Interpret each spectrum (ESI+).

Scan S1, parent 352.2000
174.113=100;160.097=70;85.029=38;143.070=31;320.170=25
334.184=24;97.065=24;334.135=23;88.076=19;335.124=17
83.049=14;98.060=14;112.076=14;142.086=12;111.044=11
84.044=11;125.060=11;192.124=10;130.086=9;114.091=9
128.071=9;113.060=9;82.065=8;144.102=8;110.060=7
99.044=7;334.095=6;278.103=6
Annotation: Low-mass fragments fit 174.113 C8H16NO3+, 160.097 C7H14NO3+, 144.102 C7H14NO2+, 143.070 C7H11O3+, 142.086 C7H12NO2+, 130.086 C6H12NO2+, 128.071 C6H10NO2+, 125.060 C7H9O2+, 114.091 C6H12NO+, 113.060 C6H9O2+, 112.076 C6H10NO+, 111.044 C6H7O2+, 110.060 C6H8NO+, 99.044 C5H7O2+, 98.060 C5H8NO+, 97.065 C6H9O+, 88.076 C4H10NO+, 85.029 C4H5O2+, 84.044 C4H6NO+, 83.049 C5H7O+, 82.065 C5H8N+. No formula scored well. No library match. Retention time: 2.3 min.

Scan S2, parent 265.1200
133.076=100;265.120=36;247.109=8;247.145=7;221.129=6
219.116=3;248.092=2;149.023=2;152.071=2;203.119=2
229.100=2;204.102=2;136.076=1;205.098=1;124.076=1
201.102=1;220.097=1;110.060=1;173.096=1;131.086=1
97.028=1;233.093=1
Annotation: Low-mass fragments fit 133.076 C8H9N2+. Tentative formulas, best first: C14H13N6+ (29% of fragment height). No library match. Retention time: 2.4 min.

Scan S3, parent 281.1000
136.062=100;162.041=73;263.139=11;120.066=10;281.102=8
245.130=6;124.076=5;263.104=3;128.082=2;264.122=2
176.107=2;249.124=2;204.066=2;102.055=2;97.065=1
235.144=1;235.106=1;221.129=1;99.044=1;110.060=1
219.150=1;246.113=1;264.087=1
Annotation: [M+H]+ of C10H12N6O4; best candidate, uncertain: 3-hydroxy-2-(7H-purin-6-ylcarbamoylamino)butanoic acid, CC(O)C(NC(=O)Nc1ncnc2nc[nH]c12)C(=O)O. Retention time: 2.4 min.
Ranked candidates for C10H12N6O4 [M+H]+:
  3-hydroxy-2-(7H-purin-6-ylcarbamoylamino)butanoic acid, CC(O)C(NC(=O)Nc1ncnc2nc[nH]c12)C(=O)O: 65%
  other: 35%
Peak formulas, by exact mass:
  281.102 precursor
  162.041 C6H4N5O+
  136.062 C5H6N5+
  124.076 C7H10NO+
  120.066 C4H10NO3+

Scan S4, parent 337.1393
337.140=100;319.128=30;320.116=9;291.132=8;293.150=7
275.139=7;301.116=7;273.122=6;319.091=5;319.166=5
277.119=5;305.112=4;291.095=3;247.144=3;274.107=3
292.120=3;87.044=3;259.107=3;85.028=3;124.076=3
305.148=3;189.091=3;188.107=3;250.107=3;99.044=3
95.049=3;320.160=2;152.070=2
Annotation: Likely formula C16H20N2O6 ([M+H]+, ion C16H21N2O6+). Retention time: 2.4 min.
Peak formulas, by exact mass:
  337.140 precursor
  319.128 C16H19N2O5+ (loss of H2O)
  293.150 C15H21N2O4+ (loss of CO2)
  292.120 C15H18NO5+ (loss of CH3NO)
  277.119 C14H17N2O4+ (loss of C2H4O2)
  275.139 C15H19N2O3+ (loss of CH2O3)
  274.107 C15H16NO4+ (loss of CH5NO2)
  273.122 C12H19NO6+•
  259.107 C14H15N2O3+ (loss of C2H6O3)
  250.107 C13H16NO4+ (loss of C3H5NO2)
  247.144 C14H19N2O2+ (loss of C2H2O4)
  189.091 C12H13O2+
  188.107 C12H14NO+
  124.076 C7H10NO+
  99.044 C5H7O2+
  95.049 C6H7O+
  87.044 C4H7O2+
  85.028 C4H5O2+

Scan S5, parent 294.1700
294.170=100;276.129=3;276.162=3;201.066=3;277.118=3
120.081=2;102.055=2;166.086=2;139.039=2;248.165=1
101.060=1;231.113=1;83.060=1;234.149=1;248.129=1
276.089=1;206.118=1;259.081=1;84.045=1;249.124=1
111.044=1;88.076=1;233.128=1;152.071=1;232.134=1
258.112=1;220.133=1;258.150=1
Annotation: The ion is C16H24NO4+. This scan alone may not settle the call. Retention time: 2.5 min.
Peak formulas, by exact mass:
  294.170 precursor
  258.150 C16H20NO2+ (loss of 2 H2O)
  248.165 C15H22NO2+ (loss of CH2O2)
  248.129 C14H18NO3+ (loss of C2H6O)
  234.149 C14H20NO2+ (loss of C2H4O2)
  232.134 C14H18NO2+ (loss of C2H6O2)
  220.133 C13H18NO2+ (loss of C3H6O2)
  206.118 C12H16NO2+ (loss of C4H8O2)
  166.086 C9H12NO2+
  152.071 C8H10NO2+
  139.039 C7H7O3+
  120.081 C8H10N+
  111.044 C6H7O2+
  102.055 C4H8NO2+
  101.060 C5H9O2+
  88.076 C4H10NO+
  84.045 C4H6NO+

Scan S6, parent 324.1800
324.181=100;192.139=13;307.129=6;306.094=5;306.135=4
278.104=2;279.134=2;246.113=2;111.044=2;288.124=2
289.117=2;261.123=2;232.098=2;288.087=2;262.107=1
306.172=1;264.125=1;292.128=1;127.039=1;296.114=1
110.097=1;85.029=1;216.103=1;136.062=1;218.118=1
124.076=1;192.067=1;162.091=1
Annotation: Best ion formula, uncertain: C17H26NO5+. Another ion of the same compound would help confirm this. Retention time: 2.5 min.

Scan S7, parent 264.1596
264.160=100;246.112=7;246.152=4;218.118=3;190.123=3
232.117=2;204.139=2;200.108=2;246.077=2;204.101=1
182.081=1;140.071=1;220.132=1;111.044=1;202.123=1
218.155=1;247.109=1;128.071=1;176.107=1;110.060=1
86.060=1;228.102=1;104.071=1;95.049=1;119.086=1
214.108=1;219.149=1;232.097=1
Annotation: Likely formula C15H21NO3 ([M+H]+, ion C15H22NO3+). Retention time: 2.5 min.
Peak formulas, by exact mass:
  264.160 precursor
  218.155 C14H20NO+ (loss of CH2O2)
  218.118 C13H16NO2+ (loss of C2H6O)
  204.139 C13H18NO+ (loss of C2H4O2)
  202.123 C13H16NO+ (loss of C2H6O2)
  200.108 C13H14NO+ (loss of C2H8O2)
  190.123 C12H16NO+ (loss of C3H6O2)
  182.081 C9H12NO3+ (loss of C6H10)
  176.107 C11H14NO+ (loss of C4H8O2)
  140.071 C7H10NO2+
  128.071 C6H10NO2+
  119.086 C9H11+
  111.044 C6H7O2+
  110.060 C6H8NO+
  104.071 C4H10NO2+
  95.049 C6H7O+
  86.060 C4H8NO+

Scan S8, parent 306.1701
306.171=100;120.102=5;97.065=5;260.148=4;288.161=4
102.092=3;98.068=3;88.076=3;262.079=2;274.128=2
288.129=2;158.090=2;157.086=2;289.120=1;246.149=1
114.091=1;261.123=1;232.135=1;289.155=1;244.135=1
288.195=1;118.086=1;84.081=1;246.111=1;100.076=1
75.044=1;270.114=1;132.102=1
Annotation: The ion is C17H24NO4+. This scan alone may not settle the call. Retention time: 2.5 min.

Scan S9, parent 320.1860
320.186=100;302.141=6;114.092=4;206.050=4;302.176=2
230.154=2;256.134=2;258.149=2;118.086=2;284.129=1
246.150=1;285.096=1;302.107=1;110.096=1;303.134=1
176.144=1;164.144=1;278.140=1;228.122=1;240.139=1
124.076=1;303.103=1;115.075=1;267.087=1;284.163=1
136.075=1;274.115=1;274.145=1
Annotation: Best ion formula, uncertain: C18H26NO4+. Retention time: 2.5 min.
Peak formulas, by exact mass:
  320.186 precursor
  302.176 C18H24NO3+ (loss of H2O)
  278.140 C15H20NO4+ (loss of C3H6)
  274.145 C16H20NO3+ (loss of C2H6O)
  258.149 C16H20NO2+ (loss of C2H6O2)
  256.134 C16H18NO2+ (loss of C2H8O2)
  246.150 C15H20NO2+ (loss of C3H6O2)
  240.139 C16H18NO+ (loss of C2H8O3)
  230.154 C15H20NO+ (loss of C3H6O3)
  176.144 C12H18N+
  164.144 C11H18N+
  136.075 C8H10NO+
  124.076 C7H10NO+
  118.086 C5H12NO2+
  115.075 C6H11O2+
  114.092 C6H12NO+
  110.096 C7H12N+

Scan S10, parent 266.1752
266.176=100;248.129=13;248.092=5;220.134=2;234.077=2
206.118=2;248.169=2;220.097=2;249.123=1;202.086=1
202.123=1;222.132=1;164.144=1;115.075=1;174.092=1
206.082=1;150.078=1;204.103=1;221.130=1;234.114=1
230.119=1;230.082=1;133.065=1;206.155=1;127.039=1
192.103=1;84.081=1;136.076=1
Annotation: Best ion formula, uncertain: C15H24NO3+. Retention time: 2.6 min.

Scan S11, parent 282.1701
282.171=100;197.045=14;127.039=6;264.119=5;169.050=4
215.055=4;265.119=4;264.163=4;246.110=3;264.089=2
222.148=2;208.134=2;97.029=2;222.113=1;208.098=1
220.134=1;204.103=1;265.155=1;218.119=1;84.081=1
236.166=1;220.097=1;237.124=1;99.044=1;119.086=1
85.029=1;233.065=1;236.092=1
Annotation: Likely formula C15H23NO4 ([M+H]+, ion C15H24NO4+). Retention time: 2.6 min.

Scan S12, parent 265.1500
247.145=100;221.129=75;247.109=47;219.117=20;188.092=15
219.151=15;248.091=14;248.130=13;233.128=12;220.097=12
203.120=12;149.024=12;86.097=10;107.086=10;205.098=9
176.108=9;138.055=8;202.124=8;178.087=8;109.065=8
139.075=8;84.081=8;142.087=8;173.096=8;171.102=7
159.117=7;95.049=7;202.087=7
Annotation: Low-mass fragments fit 86.097 C5H12N+, 84.081 C5H10N+. No formula scored well. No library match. Retention time: 2.6 min.

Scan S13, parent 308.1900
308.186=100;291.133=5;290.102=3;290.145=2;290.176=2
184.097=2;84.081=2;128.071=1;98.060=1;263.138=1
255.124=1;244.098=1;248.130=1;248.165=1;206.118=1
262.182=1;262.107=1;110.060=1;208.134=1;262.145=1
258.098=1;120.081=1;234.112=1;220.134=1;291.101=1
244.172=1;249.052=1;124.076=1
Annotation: Low-mass fragments fit 120.081 C8H10N+, 98.060 C5H8NO+, 84.081 C5H10N+. Possible markers: 120.081 (phenylalanine immonium), 84.081 (lysine or pipecolate immonium). No formula scored well. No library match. Retention time: 2.6 min.

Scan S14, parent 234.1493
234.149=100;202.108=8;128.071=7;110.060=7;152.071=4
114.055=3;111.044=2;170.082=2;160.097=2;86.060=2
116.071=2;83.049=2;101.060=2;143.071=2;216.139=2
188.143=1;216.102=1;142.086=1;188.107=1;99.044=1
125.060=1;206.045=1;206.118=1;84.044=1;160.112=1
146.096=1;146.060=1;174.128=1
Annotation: The ion is C14H20NO2+. Retention time: 2.6 min.
Peak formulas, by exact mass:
  234.149 precursor
  216.139 C14H18NO+ (loss of H2O)
  206.118 C12H16NO2+ (loss of C2H4)
  188.143 C13H18N+ (loss of CH2O2)
  188.107 C12H14NO+ (loss of C2H6O)
  174.128 C12H16N+ (loss of C2H4O2)
  160.112 C11H14N+ (loss of C3H6O2)
  152.071 C8H10NO2+ (loss of C6H10)
  146.096 C10H12N+ (loss of C4H8O2)
  146.060 C9H8NO+ (loss of C5H12O)
  142.086 C7H12NO2+ (loss of C7H8)
  128.071 C6H10NO2+
  125.060 C7H9O2+
  116.071 C5H10NO2+
  114.055 C5H8NO2+
  111.044 C6H7O2+
  110.060 C6H8NO+
  101.060 C5H9O2+
  99.044 C5H7O2+
  86.060 C4H8NO+
  84.044 C4H6NO+
  83.049 C5H7O+

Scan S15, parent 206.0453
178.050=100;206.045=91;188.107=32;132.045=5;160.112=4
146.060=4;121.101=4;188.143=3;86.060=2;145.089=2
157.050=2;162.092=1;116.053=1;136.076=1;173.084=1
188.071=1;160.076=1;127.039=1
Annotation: [M+H]+ of C10H7NO4; a weak lead is xanthurenic acid, O=C(O)c1cc(O)c2cccc(O)c2n1 or something close to it. This scan alone may not settle the call. Retention time: 2.7 min.
Ranked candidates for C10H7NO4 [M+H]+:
  xanthurenic acid, O=C(O)c1cc(O)c2cccc(O)c2n1: 22%
  other: 78%
Peak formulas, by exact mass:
  206.045 precursor
  178.050 C9H8NO3+ (loss of CO)
  132.045 C8H6NO+ (loss of C2H2O3)

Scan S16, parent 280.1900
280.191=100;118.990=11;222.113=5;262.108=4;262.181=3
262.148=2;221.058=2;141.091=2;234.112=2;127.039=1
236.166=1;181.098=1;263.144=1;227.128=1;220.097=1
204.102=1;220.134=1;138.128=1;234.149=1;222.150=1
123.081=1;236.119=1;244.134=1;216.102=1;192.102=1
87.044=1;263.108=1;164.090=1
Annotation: Best ion formula, uncertain: C16H26NO3+. Retention time: 2.7 min.

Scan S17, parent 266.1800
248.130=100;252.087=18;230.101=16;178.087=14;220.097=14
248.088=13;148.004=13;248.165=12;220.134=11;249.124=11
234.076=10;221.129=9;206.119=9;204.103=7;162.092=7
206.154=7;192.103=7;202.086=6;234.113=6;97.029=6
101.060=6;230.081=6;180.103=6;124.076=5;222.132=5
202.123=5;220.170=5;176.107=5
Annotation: No formula scored well. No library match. Retention time: 2.7 min.

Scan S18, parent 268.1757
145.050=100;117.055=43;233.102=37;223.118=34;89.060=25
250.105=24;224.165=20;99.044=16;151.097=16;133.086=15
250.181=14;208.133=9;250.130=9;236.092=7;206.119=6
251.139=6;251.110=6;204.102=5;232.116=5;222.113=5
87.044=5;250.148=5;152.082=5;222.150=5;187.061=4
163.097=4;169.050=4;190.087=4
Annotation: Likely formula C11H22O6 ([M+NH4]+, ion C11H26NO6+). Retention time: 2.8 min.
Peak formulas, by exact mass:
  223.118 C9H19O6+ (loss of C2H7N)
  163.097 C7H15O4+
  151.097 C6H15O4+
  145.050 C6H9O4+
  133.086 C6H13O3+
  117.055 C5H9O3+
  99.044 C5H7O2+
  89.060 C4H9O2+
  87.044 C4H7O2+

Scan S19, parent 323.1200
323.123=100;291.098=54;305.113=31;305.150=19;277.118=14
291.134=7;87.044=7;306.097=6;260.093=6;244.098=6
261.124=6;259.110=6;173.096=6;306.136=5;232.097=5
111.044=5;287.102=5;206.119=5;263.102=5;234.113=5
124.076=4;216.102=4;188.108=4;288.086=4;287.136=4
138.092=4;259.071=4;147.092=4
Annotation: Low-mass fragments fit 147.092 C9H11N2+, 138.092 C8H12NO+, 124.076 C7H10NO+, 111.044 C6H7O2+, 87.044 C4H7O2+. No formula scored well. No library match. Retention time: 2.8 min.

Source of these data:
Source given for the study: environmental samples
Acquired on: Q Exactive
Setting: coral reef, Moorea
Material: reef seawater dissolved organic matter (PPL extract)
Extract: solid-phase extraction (PPL)
Project: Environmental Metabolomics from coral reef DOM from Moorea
